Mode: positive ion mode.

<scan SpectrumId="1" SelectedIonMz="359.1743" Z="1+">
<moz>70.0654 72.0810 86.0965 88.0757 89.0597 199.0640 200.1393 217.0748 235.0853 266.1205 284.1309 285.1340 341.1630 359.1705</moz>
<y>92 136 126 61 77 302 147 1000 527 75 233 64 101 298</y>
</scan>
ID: Precursor loses H2O to 341.1630. Fragments with one fitting formula: 89.0597 C4H9O2+, 88.0757 C4H10NO+, 86.0965 C5H12N+, 72.0810 C4H10N+, 70.0654 C4H8N+. Ranked ion formulas (unconfirmed): C15H27N4O4S+, score 0.34. RT = 162 s

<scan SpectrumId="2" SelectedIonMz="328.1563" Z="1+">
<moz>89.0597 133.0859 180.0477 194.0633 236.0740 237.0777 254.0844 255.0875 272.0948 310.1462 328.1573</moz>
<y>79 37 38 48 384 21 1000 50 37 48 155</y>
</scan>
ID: Fragments with one fitting formula: 89.0597 C4H9O2+. Ranked ion formulas (unconfirmed): C16H26NO4S+, score 0.17. RT = 164 s

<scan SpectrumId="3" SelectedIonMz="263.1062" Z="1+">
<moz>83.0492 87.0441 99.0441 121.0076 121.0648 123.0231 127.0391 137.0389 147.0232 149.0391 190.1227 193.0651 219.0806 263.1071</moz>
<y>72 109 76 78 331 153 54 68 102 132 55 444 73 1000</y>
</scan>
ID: Best ion formula, uncertain: C18H15O2+. RT = 164 s.
Peak assignments: 263.1071 C18H15O2+ (precursor) | 219.0806 C16H11O+ | 193.0651 C14H9O+ | 121.0648 C8H9O+ | 99.0441 C5H7O2+ | 87.0441 C4H7O2+ | 83.0492 C5H7O+

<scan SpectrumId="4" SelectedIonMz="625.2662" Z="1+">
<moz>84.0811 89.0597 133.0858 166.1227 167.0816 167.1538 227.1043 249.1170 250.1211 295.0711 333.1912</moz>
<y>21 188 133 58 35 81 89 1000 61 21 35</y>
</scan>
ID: Fragments with one fitting formula: 167.1538 C10H19N2+, 89.0597 C4H9O2+. Often a marker: 89.0597 (polyethylene glycol unit); isomers are possible. RT = 164 s

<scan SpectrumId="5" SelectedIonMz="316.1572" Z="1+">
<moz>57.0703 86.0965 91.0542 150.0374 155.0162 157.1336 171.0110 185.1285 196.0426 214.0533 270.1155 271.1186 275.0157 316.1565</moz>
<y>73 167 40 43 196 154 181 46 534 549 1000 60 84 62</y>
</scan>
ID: Best ion formula, uncertain: C15H26NO4S+. RT = 168 s.
Peak assignments: 316.1565 C15H26NO4S+ (precursor) | 270.1155 C13H20NO3S+ | 214.0533 C9H12NO3S+ | 171.0110 C7H7O3S+ | 155.0162 C7H7O2S+ | 150.0374 C8H8NS+ | 86.0965 C5H12N+ | 57.0703 C4H9+

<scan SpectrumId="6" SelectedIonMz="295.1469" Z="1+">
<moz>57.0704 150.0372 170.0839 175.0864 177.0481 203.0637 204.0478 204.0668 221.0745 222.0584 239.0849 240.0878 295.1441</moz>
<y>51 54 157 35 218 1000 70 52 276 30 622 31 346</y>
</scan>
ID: Precursor loses C4H8 to 239.0849. Fragments with one fitting formula: 57.0704 C4H9+. RT = 168 s

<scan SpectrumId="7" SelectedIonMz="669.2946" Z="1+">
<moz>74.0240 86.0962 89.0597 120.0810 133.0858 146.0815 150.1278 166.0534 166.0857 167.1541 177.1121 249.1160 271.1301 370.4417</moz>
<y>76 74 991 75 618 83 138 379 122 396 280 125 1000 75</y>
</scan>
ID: Fragments with one fitting formula: 167.1541 C10H19N2+, 150.1278 C10H16N+, 146.0815 C6H12NO3+, 120.0810 C8H10N+, 89.0597 C4H9O2+, 86.0962 C5H12N+, 74.0240 C2H4NO2+. Often a marker: 89.0597 (polyethylene glycol unit); isomers are possible. RT = 171 s

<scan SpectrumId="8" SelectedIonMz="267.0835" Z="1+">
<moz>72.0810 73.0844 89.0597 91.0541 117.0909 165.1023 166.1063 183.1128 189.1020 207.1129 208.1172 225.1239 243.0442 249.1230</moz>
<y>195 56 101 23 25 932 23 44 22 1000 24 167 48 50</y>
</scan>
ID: Best ion formula, uncertain: C11H16NaO6+. This ion alone may not settle the call. Some main peaks are unassigned, so the spectrum may be mixed. RT = 171 s

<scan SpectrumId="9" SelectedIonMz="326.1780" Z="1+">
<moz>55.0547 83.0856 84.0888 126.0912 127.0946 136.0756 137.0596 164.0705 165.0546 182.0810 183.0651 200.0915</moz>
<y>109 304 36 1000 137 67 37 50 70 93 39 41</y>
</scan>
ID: Ranked ion formulas (unconfirmed): C17H28NO3S+, score 0.67. Top candidate: [M+H]+ of C17H27NO3S. Assuming C17H28NO3S+: fragment formulas: 182.0810 C9H12NO3+, 165.0546 C9H9O3+, 164.0705 C9H10NO2+, 136.0756 C8H10NO+, 126.0912 C7H12NO+, 83.0856 C6H11+, 55.0547 C4H7+. RT = 173 s

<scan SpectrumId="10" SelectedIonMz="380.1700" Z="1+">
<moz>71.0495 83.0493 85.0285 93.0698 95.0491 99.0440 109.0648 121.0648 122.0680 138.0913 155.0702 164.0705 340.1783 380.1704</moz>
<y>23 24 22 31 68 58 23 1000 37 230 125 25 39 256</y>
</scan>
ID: Best ion formula, uncertain: C19H26NO7+. RT = 175 s.
Peak assignments: 380.1704 C19H26NO7+ (precursor) | 155.0702 C8H11O3+ | 138.0913 C8H12NO+ | 121.0648 C8H9O+ | 99.0440 C5H7O2+ | 95.0491 C6H7O+

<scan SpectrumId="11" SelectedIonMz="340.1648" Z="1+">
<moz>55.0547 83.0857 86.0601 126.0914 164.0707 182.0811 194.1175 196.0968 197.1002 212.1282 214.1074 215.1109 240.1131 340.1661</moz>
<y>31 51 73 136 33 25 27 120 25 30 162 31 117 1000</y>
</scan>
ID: Fragments with one fitting formula: 126.0914 C7H12NO+, 86.0601 C4H8NO+, 83.0857 C6H11+, 55.0547 C4H7+. RT = 175 s

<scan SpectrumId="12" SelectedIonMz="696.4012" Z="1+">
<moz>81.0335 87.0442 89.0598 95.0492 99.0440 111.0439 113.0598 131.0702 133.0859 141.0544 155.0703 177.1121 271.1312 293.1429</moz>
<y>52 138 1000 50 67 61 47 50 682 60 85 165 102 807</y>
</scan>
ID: Likely formula C29H58O17 ([M+NH4]+, ion C29H62NO17+). Class: Organooxygen compounds. RT = 176 s.
Structure candidates for C29H58O17 [M+NH4]+, most likely first: OCCOCCOCCOCCOCCOCCOCCOCCOCCOCCOCCOCCOC1OCC(O)C(O)C1O (in silico): 0.14 | OCCOCCOCCOCCOCCOCCOCCOCCOCCOCCOCCOCCOC1OC(CO)C(O)C1O (in silico): 0.04 | none of these: 0.82
Peak assignments: 177.1121 C8H17O4+ | 155.0703 C8H11O3+ | 141.0544 C7H9O3+ | 133.0859 C6H13O3+ | 131.0702 C6H11O3+ | 113.0598 C6H9O2+ | 111.0439 C6H7O2+ | 99.0440 C5H7O2+ | 95.0492 C6H7O+ | 89.0598 C4H9O2+ | 87.0442 C4H7O2+ | 81.0335 C5H5O+

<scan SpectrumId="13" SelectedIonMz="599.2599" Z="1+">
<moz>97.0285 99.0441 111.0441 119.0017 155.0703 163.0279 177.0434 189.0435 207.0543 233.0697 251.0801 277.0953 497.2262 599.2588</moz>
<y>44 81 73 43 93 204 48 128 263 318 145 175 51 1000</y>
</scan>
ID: Fragments with one fitting formula: 111.0441 C6H7O2+, 99.0441 C5H7O2+, 97.0285 C5H5O2+. RT = 179 s

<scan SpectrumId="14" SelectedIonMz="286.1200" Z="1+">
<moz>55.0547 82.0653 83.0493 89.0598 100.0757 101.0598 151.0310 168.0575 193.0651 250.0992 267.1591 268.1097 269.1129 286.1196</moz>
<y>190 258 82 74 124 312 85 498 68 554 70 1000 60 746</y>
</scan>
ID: Likely formula C14H20ClNO3 ([M+H]+, ion C14H21ClNO3+). RT = 181 s.
Peak assignments: 286.1196 C14H21ClNO3+ (precursor) | 268.1097 C14H19ClNO2+ | 250.0992 C14H17ClNO+ | 168.0575 C9H11ClN+ | 151.0310 C9H8Cl+ | 101.0598 C5H9O2+ | 100.0757 C5H10NO+ | 83.0493 C5H7O+ | 82.0653 C5H8N+ | 55.0547 C4H7+

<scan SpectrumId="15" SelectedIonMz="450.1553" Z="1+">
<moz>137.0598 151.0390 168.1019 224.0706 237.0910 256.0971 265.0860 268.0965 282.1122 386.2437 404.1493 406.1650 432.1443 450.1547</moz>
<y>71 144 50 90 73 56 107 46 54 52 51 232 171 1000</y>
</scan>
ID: Likely formula C25H23NO7 ([M+H]+, ion C25H24NO7+). RT = 184 s.
Peak assignments: 450.1547 C25H24NO7+ (precursor) | 432.1443 C25H22NO6+ | 406.1650 C24H24NO5+ | 404.1493 C24H22NO5+ | 282.1122 C17H16NO3+ | 268.0965 C16H14NO3+ | 265.0860 C17H13O3+ | 256.0971 C15H14NO3+ | 237.0910 C16H13O2+ | 224.0706 C14H10NO2+ | 168.1019 C9H14NO2+ | 151.0390 C8H7O3+ | 137.0598 C8H9O2+

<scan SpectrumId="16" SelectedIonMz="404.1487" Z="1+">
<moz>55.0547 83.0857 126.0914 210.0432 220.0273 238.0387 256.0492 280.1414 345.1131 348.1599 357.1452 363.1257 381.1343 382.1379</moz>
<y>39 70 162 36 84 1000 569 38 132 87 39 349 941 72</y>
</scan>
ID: Fragments with one fitting formula: 126.0914 C7H12NO+, 83.0857 C6H11+. RT = 187 s

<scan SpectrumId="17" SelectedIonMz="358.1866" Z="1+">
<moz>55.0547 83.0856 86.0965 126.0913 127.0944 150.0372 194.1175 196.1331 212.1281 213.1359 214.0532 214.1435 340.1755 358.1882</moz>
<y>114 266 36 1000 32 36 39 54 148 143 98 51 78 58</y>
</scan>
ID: Precursor loses C6H10O4 to 212.1281. Ranked ion formulas (unconfirmed): C17H28NO7+, score 0.59. Assuming C17H28NO7+: peaks explained: 340.1755 C17H26NO6+, 214.1435 C11H20NO3+, 212.1281 C11H18NO3+, 196.1331 C11H18NO2+, 126.0913 C7H12NO+, 83.0856 C6H11+, 55.0547 C4H7+. RT = 189 s

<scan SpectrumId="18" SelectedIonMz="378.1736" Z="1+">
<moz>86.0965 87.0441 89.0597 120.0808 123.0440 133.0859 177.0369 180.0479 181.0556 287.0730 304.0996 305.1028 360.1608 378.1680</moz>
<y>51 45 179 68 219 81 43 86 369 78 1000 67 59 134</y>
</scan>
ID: Best ion formula, uncertain: C20H28NO4S+. RT = 190 s.
Peak assignments: 360.1608 C20H26NO3S+ | 304.0996 C16H18NO3S+ | 181.0556 C9H11NOS+• | 180.0479 C9H10NOS+ | 177.0369 C10H9OS+ | 123.0440 C7H7O2+ | 120.0808 C8H10N+ | 87.0441 C4H7O2+ | 86.0965 C5H12N+

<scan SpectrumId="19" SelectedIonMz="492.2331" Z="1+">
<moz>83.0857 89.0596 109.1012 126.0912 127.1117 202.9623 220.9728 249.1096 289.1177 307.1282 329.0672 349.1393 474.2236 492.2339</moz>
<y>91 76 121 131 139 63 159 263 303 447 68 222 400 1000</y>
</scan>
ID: Best ion formula, uncertain: C24H34N3O8+. This scan alone may not settle the call. RT = 190 s.
Peak assignments: 492.2339 C24H34N3O8+ (precursor) | 474.2236 C24H32N3O7+ | 349.1393 C17H21N2O6+ | 307.1282 C15H19N2O5+ | 289.1177 C15H17N2O4+ | 249.1096 C12H15N3O3+• | 127.1117 C8H15O+ | 126.0912 C7H12NO+ | 109.1012 C8H13+ | 89.0596 C4H9O2+ | 83.0857 C6H11+

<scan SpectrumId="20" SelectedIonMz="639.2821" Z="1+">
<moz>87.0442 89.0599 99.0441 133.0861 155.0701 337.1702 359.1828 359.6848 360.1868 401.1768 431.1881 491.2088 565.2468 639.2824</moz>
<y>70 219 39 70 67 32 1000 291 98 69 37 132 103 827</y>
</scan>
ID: Fragments with one fitting formula: 133.0861 C6H13O3+, 89.0599 C4H9O2+, 87.0442 C4H7O2+. Often a marker: 89.0599 (polyethylene glycol unit); isomers are possible. RT = 191 s

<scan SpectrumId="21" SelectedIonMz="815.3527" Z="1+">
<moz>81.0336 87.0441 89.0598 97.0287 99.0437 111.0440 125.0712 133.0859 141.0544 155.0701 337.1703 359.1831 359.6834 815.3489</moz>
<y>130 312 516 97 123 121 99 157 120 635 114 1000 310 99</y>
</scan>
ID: Fragments with one fitting formula: 125.0712 C6H9N2O+, 97.0287 C5H5O2+, 89.0598 C4H9O2+, 87.0441 C4H7O2+, 81.0336 C5H5O+. Often a marker: 89.0598 (polyethylene glycol unit); isomers are possible. RT = 191 s

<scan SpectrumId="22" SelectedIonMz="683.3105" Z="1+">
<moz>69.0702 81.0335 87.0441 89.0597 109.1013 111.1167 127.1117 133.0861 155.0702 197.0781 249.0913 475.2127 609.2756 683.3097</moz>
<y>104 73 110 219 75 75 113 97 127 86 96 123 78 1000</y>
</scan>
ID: Fragments with one fitting formula: 133.0861 C6H13O3+, 111.1167 C8H15+, 109.1013 C8H13+, 89.0597 C4H9O2+, 87.0441 C4H7O2+, 81.0335 C5H5O+, 69.0702 C5H9+. Often a marker: 133.0861 (polyethylene glycol unit), 89.0597 (polyethylene glycol unit); isomers are possible. RT = 194 s

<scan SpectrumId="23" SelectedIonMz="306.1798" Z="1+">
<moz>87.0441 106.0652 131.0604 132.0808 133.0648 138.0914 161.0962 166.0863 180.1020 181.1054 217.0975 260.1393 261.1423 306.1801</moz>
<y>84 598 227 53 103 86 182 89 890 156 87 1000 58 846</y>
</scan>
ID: Precursor loses C2H6O to 260.1393. Ranked ion formulas (unconfirmed): C16H24N3O3+, score 0.58. Top candidate: [M+H]+ of C16H23N3O3. Assuming C16H24N3O3+: fragment formulas: 260.1393 C14H18N3O2+, 217.0975 C12H13N2O2+, 180.1020 C10H14NO2+, 166.0863 C9H12NO2+, 161.0962 C11H13O+, 138.0914 C8H12NO+, 133.0648 C9H9O+, 132.0808 C9H10N+, 131.0604 C8H7N2+, 106.0652 C7H8N+, 87.0441 C4H7O2+. RT = 199 s

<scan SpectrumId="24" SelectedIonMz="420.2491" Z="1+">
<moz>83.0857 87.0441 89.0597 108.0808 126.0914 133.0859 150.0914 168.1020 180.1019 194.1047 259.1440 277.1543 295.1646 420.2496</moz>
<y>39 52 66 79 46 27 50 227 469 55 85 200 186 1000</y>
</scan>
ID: Best ion formula, uncertain: C22H34N3O5+. This scan alone may not settle the call. RT = 202 s.
Peak assignments: 420.2496 C22H34N3O5+ (precursor) | 295.1646 C15H23N2O4+ | 277.1543 C15H21N2O3+ | 259.1440 C15H19N2O2+ | 194.1047 C10H14N2O2+• | 180.1019 C10H14NO2+ | 168.1020 C9H14NO2+ | 150.0914 C9H12NO+ | 126.0914 C7H12NO+ | 108.0808 C7H10N+ | 87.0441 C4H7O2+ | 83.0857 C6H11+

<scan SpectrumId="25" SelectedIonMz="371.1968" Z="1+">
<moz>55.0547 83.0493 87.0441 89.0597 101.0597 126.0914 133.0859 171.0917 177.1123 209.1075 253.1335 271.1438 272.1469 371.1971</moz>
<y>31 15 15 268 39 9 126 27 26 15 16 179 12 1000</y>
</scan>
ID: Best ion formula, uncertain: C21H27N2O4+. RT = 203 s.
Peak assignments: 371.1971 C21H27N2O4+ (precursor) | 271.1438 C16H19N2O2+ | 253.1335 C16H17N2O+ | 209.1075 C14H13N2+ | 171.0917 C11H11N2+ | 101.0597 C5H9O2+ | 87.0441 C4H7O2+ | 83.0493 C5H7O+ | 55.0547 C4H7+

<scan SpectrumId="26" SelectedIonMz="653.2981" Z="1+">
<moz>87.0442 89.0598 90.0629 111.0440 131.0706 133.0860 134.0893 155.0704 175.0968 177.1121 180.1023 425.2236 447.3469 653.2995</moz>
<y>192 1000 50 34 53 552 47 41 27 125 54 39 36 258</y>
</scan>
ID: Fragments with one fitting formula: 133.0860 C6H13O3+, 131.0706 C6H11O3+, 89.0598 C4H9O2+, 87.0442 C4H7O2+. Often a marker: 133.0860 (polyethylene glycol unit), 89.0598 (polyethylene glycol unit); isomers are possible. RT = 203 s

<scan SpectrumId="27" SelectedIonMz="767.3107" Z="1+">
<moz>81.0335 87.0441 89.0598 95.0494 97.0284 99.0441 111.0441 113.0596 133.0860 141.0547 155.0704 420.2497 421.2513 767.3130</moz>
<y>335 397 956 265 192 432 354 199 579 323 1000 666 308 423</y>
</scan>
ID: Fragments with one fitting formula: 155.0704 C8H11O3+, 141.0547 C7H9O3+, 133.0860 C6H13O3+, 111.0441 C6H7O2+, 99.0441 C5H7O2+, 95.0494 C6H7O+, 89.0598 C4H9O2+, 87.0441 C4H7O2+, 81.0335 C5H5O+. Often a marker: 133.0860 (polyethylene glycol unit), 89.0598 (polyethylene glycol unit); isomers are possible. RT = 209 s

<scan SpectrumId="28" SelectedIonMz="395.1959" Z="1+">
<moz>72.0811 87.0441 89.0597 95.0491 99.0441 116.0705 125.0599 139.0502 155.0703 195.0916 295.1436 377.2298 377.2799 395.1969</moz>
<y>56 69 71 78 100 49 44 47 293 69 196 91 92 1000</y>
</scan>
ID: Best ion formula, uncertain: C23H27N2O4+. This ion alone may not settle the call. RT = 209 s.
Peak assignments: 395.1969 C23H27N2O4+ (precursor) | 295.1436 C18H19N2O2+ | 195.0916 C13H11N2+ | 155.0703 C8H11O3+ | 139.0502 C6H7N2O2+ | 125.0599 C7H9O2+ | 116.0705 C5H10NO2+ | 99.0441 C5H7O2+ | 95.0491 C6H7O+ | 87.0441 C4H7O2+ | 72.0811 C4H10N+

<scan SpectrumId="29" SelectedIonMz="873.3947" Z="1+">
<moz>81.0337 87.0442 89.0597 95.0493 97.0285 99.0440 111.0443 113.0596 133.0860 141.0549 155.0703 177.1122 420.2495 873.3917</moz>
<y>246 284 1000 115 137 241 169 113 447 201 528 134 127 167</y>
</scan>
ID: Fragments with one fitting formula: 155.0703 C8H11O3+, 141.0549 C7H9O3+, 133.0860 C6H13O3+, 111.0443 C6H7O2+, 97.0285 C5H5O2+, 95.0493 C6H7O+, 89.0597 C4H9O2+, 87.0442 C4H7O2+, 81.0337 C5H5O+. Often a marker: 133.0860 (polyethylene glycol unit), 89.0597 (polyethylene glycol unit); isomers are possible. RT = 210 s

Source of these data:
Organism or sample type: Homo sapiens
Acquired on: Q Exactive
Study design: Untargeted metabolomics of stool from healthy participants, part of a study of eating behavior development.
This injection: extract: ethanol-water (9:1); clinical group: healthy; method: C18 RP-UHPLC, Q Exactive, positive mode; material: stool
Dataset: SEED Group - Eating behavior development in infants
Tags: Metabolomics
